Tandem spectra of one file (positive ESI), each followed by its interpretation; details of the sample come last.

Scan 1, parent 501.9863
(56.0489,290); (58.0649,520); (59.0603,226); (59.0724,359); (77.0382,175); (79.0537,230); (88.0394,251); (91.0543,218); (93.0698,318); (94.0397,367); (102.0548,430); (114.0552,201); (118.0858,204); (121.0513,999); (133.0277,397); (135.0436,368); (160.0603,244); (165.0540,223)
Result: Fragments with one fitting formula: 160.0603 C6H10NO4+, 114.0552 C5H8NO2+, 102.0548 C4H8NO2+, 94.0397 C4H4N3+, 93.0698 C7H9+, 91.0543 C7H7+, 88.0394 C3H6NO2+, 77.0382 C6H5+, 59.0603 C2H7N2+, 58.0649 C3H8N+. Commonly read as 91.0543 (benzyl or tropylium), though other structures fit. Formula: undetermined. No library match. It comes off at 49 s.

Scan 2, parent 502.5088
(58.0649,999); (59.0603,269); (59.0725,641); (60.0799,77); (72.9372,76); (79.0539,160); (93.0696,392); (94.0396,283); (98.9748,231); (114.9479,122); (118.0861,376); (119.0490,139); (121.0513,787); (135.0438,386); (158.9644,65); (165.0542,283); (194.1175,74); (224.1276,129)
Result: Fragments with one fitting formula: 119.0490 C8H7O+, 118.0861 C5H12NO2+, 94.0396 C4H4N3+, 93.0696 C7H9+, 79.0539 C6H7+, 59.0603 C2H7N2+, 58.0649 C3H8N+. Formula: undetermined. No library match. It comes off at 29 s.

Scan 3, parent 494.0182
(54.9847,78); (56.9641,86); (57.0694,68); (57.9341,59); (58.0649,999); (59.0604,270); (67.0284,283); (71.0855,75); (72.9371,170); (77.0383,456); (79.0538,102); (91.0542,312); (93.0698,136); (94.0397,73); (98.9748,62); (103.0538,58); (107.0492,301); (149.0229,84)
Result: Fragments with one fitting formula: 107.0492 C7H7O+, 94.0397 C4H4N3+, 93.0698 C7H9+, 91.0542 C7H7+, 79.0538 C6H7+, 77.0383 C6H5+, 71.0855 C5H11+, 59.0604 C2H7N2+, 58.0649 C3H8N+. Commonly read as 91.0542 (benzyl or tropylium), though other structures fit. Formula: undetermined. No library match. It comes off at 33 s.

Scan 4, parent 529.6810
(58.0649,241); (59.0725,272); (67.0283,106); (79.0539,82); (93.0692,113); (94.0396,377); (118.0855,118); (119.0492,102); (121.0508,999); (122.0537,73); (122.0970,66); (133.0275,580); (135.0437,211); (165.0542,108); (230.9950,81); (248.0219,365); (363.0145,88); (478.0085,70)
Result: Fragments with one fitting formula: 94.0396 C4H4N3+, 79.0539 C6H7+, 58.0649 C3H8N+. Formula: undetermined. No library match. It comes off at 45 s.

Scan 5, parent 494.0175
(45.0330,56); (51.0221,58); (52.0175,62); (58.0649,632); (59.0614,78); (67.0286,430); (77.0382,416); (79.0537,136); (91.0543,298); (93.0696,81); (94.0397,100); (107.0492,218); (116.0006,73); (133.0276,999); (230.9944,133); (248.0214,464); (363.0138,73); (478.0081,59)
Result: Fragments with one fitting formula: 107.0492 C7H7O+, 94.0397 C4H4N3+, 93.0696 C7H9+, 91.0543 C7H7+, 77.0382 C6H5+, 58.0649 C3H8N+. Commonly read as 91.0543 (benzyl or tropylium), though other structures fit. Formula: undetermined. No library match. It comes off at 43 s.

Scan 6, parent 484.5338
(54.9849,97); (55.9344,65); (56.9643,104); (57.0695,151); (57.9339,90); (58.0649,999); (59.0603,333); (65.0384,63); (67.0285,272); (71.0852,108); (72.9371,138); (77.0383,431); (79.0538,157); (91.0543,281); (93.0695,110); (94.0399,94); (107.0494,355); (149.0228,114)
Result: Fragments with one fitting formula: 107.0494 C7H7O+, 94.0399 C4H4N3+, 93.0695 C7H9+, 91.0543 C7H7+, 77.0383 C6H5+, 71.0852 C5H11+, 65.0384 C5H5+, 59.0603 C2H7N2+, 58.0649 C3H8N+, 57.0695 C4H9+. Commonly read as 91.0543 (benzyl or tropylium), though other structures fit. Formula: undetermined. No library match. It comes off at 36 s.

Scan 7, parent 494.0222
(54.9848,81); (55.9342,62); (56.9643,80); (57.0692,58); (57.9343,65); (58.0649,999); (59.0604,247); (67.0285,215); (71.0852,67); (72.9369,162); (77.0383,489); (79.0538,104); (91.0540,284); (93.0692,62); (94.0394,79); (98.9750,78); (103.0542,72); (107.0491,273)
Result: Fragments with one fitting formula: 107.0491 C7H7O+, 103.0542 C8H7+, 91.0540 C7H7+, 79.0538 C6H7+, 77.0383 C6H5+, 71.0852 C5H11+, 59.0604 C2H7N2+, 58.0649 C3H8N+. Commonly read as 91.0540 (benzyl or tropylium), though other structures fit. Formula: undetermined. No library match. It comes off at 37 s.

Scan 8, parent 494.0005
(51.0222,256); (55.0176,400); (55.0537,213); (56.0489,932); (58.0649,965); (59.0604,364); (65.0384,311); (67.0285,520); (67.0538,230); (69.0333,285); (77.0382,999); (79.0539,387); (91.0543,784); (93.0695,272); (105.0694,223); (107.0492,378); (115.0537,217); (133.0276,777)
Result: Fragments with one fitting formula: 107.0492 C7H7O+, 93.0695 C7H9+, 91.0543 C7H7+, 79.0539 C6H7+, 77.0382 C6H5+, 69.0333 C4H5O+, 65.0384 C5H5+, 59.0604 C2H7N2+, 58.0649 C3H8N+, 55.0176 C3H3O+. Commonly read as 91.0543 (benzyl or tropylium), though other structures fit. Formula: undetermined. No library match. It comes off at 49 s.

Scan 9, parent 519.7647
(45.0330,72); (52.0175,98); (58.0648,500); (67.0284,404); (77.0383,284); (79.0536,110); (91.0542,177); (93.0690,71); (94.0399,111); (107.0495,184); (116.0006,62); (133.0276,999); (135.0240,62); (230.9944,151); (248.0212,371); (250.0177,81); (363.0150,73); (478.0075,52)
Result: Fragments with one fitting formula: 107.0495 C7H7O+, 94.0399 C4H4N3+, 91.0542 C7H7+, 77.0383 C6H5+, 58.0648 C3H8N+. Commonly read as 91.0542 (benzyl or tropylium), though other structures fit. Formula: undetermined. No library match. It comes off at 44 s.

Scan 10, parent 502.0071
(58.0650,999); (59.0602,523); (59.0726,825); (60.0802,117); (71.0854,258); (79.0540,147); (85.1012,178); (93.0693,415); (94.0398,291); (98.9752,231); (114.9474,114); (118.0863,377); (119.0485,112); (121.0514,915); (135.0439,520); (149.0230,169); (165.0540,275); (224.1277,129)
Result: Fragments with one fitting formula: 149.0230 C8H5O3+, 118.0863 C5H12NO2+, 94.0398 C4H4N3+, 85.1012 C6H13+, 79.0540 C6H7+, 71.0854 C5H11+, 59.0602 C2H7N2+, 58.0650 C3H8N+. Commonly read as 149.0230 (phthalate), though other structures fit. Formula: undetermined. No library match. It comes off at 36 s.

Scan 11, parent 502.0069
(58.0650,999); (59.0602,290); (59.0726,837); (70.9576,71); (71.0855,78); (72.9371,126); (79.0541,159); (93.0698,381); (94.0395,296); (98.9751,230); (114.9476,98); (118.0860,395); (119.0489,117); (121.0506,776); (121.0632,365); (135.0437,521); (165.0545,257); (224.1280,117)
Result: Fragments with one fitting formula: 119.0489 C8H7O+, 118.0860 C5H12NO2+, 93.0698 C7H9+, 79.0541 C6H7+, 71.0855 C5H11+, 59.0602 C2H7N2+, 58.0650 C3H8N+. Formula: undetermined. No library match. It comes off at 40 s.

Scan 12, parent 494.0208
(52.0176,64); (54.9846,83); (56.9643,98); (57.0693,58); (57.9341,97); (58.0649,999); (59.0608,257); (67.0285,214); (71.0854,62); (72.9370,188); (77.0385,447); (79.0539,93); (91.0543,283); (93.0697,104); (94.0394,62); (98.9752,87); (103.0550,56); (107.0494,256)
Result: Fragments with one fitting formula: 107.0494 C7H7O+, 93.0697 C7H9+, 91.0543 C7H7+, 79.0539 C6H7+, 77.0385 C6H5+, 71.0854 C5H11+, 59.0608 C2H7N2+, 58.0649 C3H8N+. Commonly read as 91.0543 (benzyl or tropylium), though other structures fit. Formula: undetermined. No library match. It comes off at 39 s.

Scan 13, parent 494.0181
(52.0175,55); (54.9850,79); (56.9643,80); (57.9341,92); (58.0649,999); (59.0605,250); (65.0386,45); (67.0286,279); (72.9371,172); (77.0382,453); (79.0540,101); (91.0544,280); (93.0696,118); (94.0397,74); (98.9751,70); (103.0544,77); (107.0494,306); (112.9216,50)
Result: Fragments with one fitting formula: 107.0494 C7H7O+, 103.0544 C8H7+, 94.0397 C4H4N3+, 93.0696 C7H9+, 91.0544 C7H7+, 79.0540 C6H7+, 77.0382 C6H5+, 59.0605 C2H7N2+, 58.0649 C3H8N+. Commonly read as 91.0544 (benzyl or tropylium), though other structures fit. Formula: undetermined. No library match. It comes off at 40 s.

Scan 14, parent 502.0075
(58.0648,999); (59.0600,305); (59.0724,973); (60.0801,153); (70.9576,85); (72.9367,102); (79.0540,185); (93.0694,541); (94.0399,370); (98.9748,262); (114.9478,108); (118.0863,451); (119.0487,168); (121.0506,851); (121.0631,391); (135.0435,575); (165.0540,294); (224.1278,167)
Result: Fragments with one fitting formula: 118.0863 C5H12NO2+, 94.0399 C4H4N3+, 79.0540 C6H7+, 59.0600 C2H7N2+, 58.0648 C3H8N+. Formula: undetermined. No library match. It comes off at 30 s.

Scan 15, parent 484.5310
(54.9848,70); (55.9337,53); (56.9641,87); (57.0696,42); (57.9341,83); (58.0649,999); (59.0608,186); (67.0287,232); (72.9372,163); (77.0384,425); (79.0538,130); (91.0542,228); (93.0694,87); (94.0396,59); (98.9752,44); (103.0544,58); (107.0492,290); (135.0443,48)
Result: Fragments with one fitting formula: 107.0492 C7H7O+, 103.0544 C8H7+, 91.0542 C7H7+, 79.0538 C6H7+, 77.0384 C6H5+, 67.0287 C3H3N2+, 59.0608 C2H7N2+, 58.0649 C3H8N+. Commonly read as 91.0542 (benzyl or tropylium), though other structures fit. Candidate ion formulas, none certain: C29H66N5+ 0.26. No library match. It comes off at 30 s.

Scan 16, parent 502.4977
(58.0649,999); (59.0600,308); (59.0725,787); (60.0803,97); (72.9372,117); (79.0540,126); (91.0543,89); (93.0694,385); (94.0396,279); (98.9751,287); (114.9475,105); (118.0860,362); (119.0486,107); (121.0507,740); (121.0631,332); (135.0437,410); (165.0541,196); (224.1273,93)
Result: Fragments with one fitting formula: 118.0860 C5H12NO2+, 94.0396 C4H4N3+, 91.0543 C7H7+, 79.0540 C6H7+, 59.0600 C2H7N2+, 58.0649 C3H8N+. Formula: undetermined. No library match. It comes off at 29 s.

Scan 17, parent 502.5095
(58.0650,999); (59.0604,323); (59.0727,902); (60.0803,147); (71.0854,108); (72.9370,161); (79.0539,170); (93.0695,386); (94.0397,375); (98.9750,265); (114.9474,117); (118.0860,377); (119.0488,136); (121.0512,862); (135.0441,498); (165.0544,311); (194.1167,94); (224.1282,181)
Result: Fragments with one fitting formula: 118.0860 C5H12NO2+, 94.0397 C4H4N3+, 93.0695 C7H9+, 79.0539 C6H7+, 71.0854 C5H11+, 59.0604 C2H7N2+, 58.0650 C3H8N+. Formula: undetermined. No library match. It comes off at 39 s.

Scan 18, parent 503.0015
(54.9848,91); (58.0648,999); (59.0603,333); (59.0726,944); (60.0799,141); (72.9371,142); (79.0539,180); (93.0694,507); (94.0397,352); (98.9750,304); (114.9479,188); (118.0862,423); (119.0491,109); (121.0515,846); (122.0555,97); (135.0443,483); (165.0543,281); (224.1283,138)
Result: Fragments with one fitting formula: 118.0862 C5H12NO2+, 94.0397 C4H4N3+, 79.0539 C6H7+, 59.0603 C2H7N2+, 58.0648 C3H8N+. Formula: undetermined. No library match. It comes off at 28 s.

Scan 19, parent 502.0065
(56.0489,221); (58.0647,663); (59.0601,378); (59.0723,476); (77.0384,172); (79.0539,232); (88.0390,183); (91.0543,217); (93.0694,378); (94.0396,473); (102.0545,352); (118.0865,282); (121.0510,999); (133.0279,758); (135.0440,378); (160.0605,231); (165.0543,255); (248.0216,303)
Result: Fragments with one fitting formula: 160.0605 C6H10NO4+, 118.0865 C5H12NO2+, 91.0543 C7H7+, 88.0390 C3H6NO2+, 79.0539 C6H7+, 77.0384 C6H5+, 59.0601 C2H7N2+, 58.0647 C3H8N+. Commonly read as 91.0543 (benzyl or tropylium), though other structures fit. Formula: undetermined. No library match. It comes off at 47 s.

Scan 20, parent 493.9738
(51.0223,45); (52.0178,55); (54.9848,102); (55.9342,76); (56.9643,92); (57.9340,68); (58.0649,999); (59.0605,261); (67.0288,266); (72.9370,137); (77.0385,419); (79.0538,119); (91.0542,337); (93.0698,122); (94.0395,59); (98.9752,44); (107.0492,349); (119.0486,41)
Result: Fragments with one fitting formula: 107.0492 C7H7O+, 93.0698 C7H9+, 91.0542 C7H7+, 77.0385 C6H5+, 67.0288 C3H3N2+, 59.0605 C2H7N2+, 58.0649 C3H8N+, 52.0178 C3H2N+. Commonly read as 91.0542 (benzyl or tropylium), though other structures fit. Formula: undetermined. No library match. It comes off at 29 s.

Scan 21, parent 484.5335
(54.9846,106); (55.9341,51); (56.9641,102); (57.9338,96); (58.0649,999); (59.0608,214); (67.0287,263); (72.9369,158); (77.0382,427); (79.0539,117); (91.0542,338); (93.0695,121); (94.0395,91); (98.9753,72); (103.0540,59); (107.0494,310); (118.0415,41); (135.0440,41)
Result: Fragments with one fitting formula: 107.0494 C7H7O+, 103.0540 C8H7+, 93.0695 C7H9+, 91.0542 C7H7+, 79.0539 C6H7+, 77.0382 C6H5+, 67.0287 C3H3N2+, 59.0608 C2H7N2+, 58.0649 C3H8N+. Commonly read as 91.0542 (benzyl or tropylium), though other structures fit. Formula: undetermined. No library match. It comes off at 28 s.

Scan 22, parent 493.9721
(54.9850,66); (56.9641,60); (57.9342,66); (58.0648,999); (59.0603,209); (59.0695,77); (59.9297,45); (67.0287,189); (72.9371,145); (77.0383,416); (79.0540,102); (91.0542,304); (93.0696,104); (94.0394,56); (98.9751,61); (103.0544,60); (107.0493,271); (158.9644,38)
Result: Fragments with one fitting formula: 107.0493 C7H7O+, 103.0544 C8H7+, 93.0696 C7H9+, 91.0542 C7H7+, 79.0540 C6H7+, 77.0383 C6H5+, 67.0287 C3H3N2+, 59.0603 C2H7N2+, 58.0648 C3H8N+. Commonly read as 91.0542 (benzyl or tropylium), though other structures fit. Formula: undetermined. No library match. It comes off at 30 s.

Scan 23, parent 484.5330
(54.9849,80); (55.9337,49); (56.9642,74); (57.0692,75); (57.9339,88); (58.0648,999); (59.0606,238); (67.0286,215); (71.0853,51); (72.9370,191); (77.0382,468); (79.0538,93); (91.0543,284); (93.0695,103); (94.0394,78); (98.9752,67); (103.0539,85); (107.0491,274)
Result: Fragments with one fitting formula: 107.0491 C7H7O+, 103.0539 C8H7+, 93.0695 C7H9+, 91.0543 C7H7+, 77.0382 C6H5+, 71.0853 C5H11+, 59.0606 C2H7N2+, 58.0648 C3H8N+. Commonly read as 91.0543 (benzyl or tropylium), though other structures fit. Formula: undetermined. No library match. It comes off at 38 s.

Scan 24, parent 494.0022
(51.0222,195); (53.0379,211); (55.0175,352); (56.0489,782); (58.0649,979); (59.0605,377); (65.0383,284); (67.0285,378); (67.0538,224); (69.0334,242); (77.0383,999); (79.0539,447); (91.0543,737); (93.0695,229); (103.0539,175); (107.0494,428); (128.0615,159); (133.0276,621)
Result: Fragments with one fitting formula: 107.0494 C7H7O+, 103.0539 C8H7+, 93.0695 C7H9+, 91.0543 C7H7+, 79.0539 C6H7+, 77.0383 C6H5+, 69.0334 C4H5O+, 65.0383 C5H5+, 59.0605 C2H7N2+, 58.0649 C3H8N+, 55.0175 C3H3O+. Commonly read as 91.0543 (benzyl or tropylium), though other structures fit. Formula: undetermined. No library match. It comes off at 48 s.

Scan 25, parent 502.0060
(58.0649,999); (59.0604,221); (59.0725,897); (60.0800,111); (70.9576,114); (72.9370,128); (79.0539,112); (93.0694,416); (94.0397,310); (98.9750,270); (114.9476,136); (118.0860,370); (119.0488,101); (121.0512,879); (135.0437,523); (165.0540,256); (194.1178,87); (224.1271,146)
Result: Fragments with one fitting formula: 118.0860 C5H12NO2+, 94.0397 C4H4N3+, 79.0539 C6H7+, 59.0604 C2H7N2+, 58.0649 C3H8N+. Formula: undetermined. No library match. It comes off at 32 s.

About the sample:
Species named by the depositors: Water
Material: drinking water passive sampler extract
Method: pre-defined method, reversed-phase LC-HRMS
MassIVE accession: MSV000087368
